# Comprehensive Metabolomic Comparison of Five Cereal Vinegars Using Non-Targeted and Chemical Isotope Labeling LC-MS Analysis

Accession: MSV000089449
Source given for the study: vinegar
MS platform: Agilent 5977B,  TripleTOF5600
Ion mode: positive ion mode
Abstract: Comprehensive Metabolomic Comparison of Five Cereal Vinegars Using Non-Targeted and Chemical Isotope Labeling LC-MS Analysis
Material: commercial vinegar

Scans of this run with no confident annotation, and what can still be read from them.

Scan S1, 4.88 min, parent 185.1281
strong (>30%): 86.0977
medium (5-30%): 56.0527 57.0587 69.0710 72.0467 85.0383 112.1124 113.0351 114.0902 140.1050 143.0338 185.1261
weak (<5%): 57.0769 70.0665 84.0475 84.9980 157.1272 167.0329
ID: Low-mass fragments fit 112.1124 C7H14N+, 69.0710 C5H9+.

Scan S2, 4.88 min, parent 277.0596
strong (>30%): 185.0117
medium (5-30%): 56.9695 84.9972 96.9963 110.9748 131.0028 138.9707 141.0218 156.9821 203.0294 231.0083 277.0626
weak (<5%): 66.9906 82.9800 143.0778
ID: Likely metal adduct ion. (p = 0.53)

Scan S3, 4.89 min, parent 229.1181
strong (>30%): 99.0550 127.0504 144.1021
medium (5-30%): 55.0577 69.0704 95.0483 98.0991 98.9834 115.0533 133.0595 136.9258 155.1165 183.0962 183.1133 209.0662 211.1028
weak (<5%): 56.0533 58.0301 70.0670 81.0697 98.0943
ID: Ion formula probably C10H17N2O4+. This spectrum alone may not be enough to confirm it. (p = 0.83).
Assigned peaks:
- 183.1133 C9H15N2O2+
- 144.1021 C7H14NO2+
- 127.0504 C5H7N2O2+
- 99.0550 C4H7N2O+
- 95.0483 C6H7O+
- 69.0704 C5H9+

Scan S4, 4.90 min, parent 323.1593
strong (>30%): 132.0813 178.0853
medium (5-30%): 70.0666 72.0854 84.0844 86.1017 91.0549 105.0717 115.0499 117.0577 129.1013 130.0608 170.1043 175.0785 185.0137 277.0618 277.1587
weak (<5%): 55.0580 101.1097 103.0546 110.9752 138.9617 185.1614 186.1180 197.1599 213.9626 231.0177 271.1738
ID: Ion formula C16H23N2O5+; adduct and structure open. A better scan would help confirm this.

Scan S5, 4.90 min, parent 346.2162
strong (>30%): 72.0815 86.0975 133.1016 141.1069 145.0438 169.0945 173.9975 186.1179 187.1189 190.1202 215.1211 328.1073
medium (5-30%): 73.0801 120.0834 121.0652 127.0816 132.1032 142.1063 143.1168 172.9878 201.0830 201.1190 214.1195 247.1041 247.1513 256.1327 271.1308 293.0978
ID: Low-mass fragments fit 133.1016 C10H13+, 132.1032 C6H14NO2+, 86.0975 C5H12N+, 72.0815 C4H10N+.

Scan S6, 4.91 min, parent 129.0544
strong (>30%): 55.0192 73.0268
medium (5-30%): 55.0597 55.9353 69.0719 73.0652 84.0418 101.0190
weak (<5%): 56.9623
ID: Ion formula probably C6H9O3+. Some main peaks are unassigned, so the spectrum may be mixed.

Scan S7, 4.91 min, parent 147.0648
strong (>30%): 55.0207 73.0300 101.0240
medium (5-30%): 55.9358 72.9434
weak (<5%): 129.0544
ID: Neutral losses: C2H6O to 101.0240. Low-mass fragments fit 101.0240 C4H5O3+.

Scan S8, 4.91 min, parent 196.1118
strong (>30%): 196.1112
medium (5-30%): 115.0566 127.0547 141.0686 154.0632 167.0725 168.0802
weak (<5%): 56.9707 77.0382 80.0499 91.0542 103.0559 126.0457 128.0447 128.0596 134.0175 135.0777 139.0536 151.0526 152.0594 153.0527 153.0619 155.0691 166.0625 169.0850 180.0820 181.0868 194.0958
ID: Ion formula probably C14H14N+. This spectrum alone may not be enough to confirm it.

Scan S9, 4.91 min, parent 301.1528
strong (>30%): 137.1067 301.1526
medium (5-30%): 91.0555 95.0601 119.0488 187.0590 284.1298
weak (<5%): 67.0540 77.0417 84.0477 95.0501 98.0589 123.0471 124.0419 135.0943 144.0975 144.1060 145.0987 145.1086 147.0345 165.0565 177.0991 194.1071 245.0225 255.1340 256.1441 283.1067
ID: Low-mass fragments fit 95.0601 C5H7N2+, 95.0501 C6H7O+.

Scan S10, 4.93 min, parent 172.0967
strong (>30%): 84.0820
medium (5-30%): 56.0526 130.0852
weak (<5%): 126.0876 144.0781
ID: Ion formula probably C8H14NO3+. This spectrum alone may not be enough to confirm it. (p = 0.83).
Assigned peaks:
- 84.0820 C5H10N+

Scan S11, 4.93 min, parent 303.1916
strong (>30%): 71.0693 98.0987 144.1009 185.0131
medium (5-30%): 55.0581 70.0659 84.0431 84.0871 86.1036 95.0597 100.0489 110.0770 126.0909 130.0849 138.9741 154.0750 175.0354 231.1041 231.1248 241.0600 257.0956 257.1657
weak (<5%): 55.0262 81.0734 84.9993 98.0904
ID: Ion formula probably C14H27N2O5+. This spectrum alone may not be enough to confirm it.

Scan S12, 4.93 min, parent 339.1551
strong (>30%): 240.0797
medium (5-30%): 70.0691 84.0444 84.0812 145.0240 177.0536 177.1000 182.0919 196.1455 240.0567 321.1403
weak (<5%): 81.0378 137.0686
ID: Low-mass fragments fit 84.0812 C5H10N+, 84.0444 C4H6NO+.

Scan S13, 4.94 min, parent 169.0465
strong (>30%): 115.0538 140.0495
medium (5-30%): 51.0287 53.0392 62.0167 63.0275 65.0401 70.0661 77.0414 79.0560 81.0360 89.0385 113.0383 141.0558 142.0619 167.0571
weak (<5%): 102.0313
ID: Low-mass fragments fit 53.0392 C4H5+.

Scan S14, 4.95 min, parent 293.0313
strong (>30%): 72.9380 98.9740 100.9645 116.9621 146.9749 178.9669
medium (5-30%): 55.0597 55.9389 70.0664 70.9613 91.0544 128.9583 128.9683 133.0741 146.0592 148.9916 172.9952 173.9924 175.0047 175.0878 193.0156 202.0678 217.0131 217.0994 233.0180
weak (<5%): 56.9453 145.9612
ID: Neutral losses: C6H10O4 to 146.9749. Low-mass fragments fit 91.0544 C7H7+, 70.0664 C4H8N+.

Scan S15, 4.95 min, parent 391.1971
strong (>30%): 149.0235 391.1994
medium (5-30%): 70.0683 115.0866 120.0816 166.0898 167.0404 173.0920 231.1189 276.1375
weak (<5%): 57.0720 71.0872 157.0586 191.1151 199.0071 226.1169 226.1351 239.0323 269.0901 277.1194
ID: Likely formula C19H26N4O5 ([M+H]+, ion C19H27N4O5+). A better scan would help confirm this. (p = 0.89).
Assigned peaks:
- 391.1994 C19H27N4O5+ (precursor)
- 277.1194 C14H17N2O4+
- 191.1151 C6H15N4O3+
- 173.0920 C7H13N2O3+
- 149.0235 C8H5O3+
- 120.0816 C8H10N+
- 115.0866 C5H11N2O+
Ranked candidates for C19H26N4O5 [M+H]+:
- Pro-Gln-Phe, NC(=O)CCC(NC(=O)C1CCCN1)C(=O)NC(Cc1ccccc1)C(=O)O, p=41%
- not listed, p=59%

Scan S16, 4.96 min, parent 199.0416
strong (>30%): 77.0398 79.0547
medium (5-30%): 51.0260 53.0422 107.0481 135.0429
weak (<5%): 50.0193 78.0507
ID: Ion formula probably C9H11O3S+. This spectrum alone may not be enough to confirm it. (p = 0.59).
Assigned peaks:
- 79.0547 C6H7+
- 77.0398 C6H5+
Ranked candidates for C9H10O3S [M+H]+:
- 2-(methylsulfinylmethyl)benzoic acid, CS(=O)Cc1ccccc1C(=O)O, p=11%
- not listed, p=89%

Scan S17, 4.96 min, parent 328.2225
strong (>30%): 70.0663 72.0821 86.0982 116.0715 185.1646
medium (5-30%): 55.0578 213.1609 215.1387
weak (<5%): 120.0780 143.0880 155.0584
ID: [M+H]+ of C16H29N3O4; a weak lead is Leu-Val-Pro, CC(C)CC(N)C(=O)NC(C(=O)N1CCCC1C(=O)O)C(C)C or something close to it. Class: Carboxylic acids and derivatives. (p = 0.52).
Assigned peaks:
- 215.1387 C10H19N2O3+
- 213.1609 C11H21N2O2+
- 185.1646 C10H21N2O+
- 116.0715 C5H10NO2+
- 70.0663 C4H8N+
Ranked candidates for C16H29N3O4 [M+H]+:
- Ile-Val-Pro, CCC(C)C(N)C(=O)NC(C(=O)N1CCCC1C(=O)O)C(C)C, p=10%
- Val-Ile-Pro, CCC(C)C(NC(=O)C(N)C(C)C)C(=O)N1CCCC1C(=O)O, p=8%
- Leu-Val-Pro, CC(C)CC(N)C(=O)NC(C(=O)N1CCCC1C(=O)O)C(C)C, p=6%
- Val-Leu-Pro, CC(C)CC(NC(=O)C(N)C(C)C)C(=O)N1CCCC1C(=O)O, p=4%
- not listed, p=72%

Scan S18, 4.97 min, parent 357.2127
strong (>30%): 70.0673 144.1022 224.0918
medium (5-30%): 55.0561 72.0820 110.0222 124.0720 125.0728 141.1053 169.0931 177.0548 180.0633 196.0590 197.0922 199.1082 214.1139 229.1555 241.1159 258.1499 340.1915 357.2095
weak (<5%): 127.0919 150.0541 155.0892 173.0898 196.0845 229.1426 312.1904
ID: Ion formula probably C16H29N4O5+. A better scan would help confirm this. (p = 0.81).
Assigned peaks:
- 312.1904 C15H26N3O4+
- 229.1555 C11H21N2O3+
- 224.0918 C11H14NO4+
- 199.1082 C9H15N2O3+
- 197.0922 C9H13N2O3+
- 196.0590 C7H8N4O3+•
- 180.0633 C7H8N4O2+•
- 177.0548 C10H9O3+
- 144.1022 C7H14NO2+
Ranked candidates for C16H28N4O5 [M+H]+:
- CCOC(=O)C1CCCN1C(=O)C(CC(N)=O)NC(=O)C(N)C(C)C (in silico), p=10%
- not listed, p=90%

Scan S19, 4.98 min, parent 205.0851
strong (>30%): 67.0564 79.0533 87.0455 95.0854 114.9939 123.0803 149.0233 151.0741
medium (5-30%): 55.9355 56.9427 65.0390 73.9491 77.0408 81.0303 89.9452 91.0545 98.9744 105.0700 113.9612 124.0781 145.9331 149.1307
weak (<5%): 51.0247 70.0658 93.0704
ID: Likely formula C12H12O3 ([M+H]+, ion C12H13O3+).
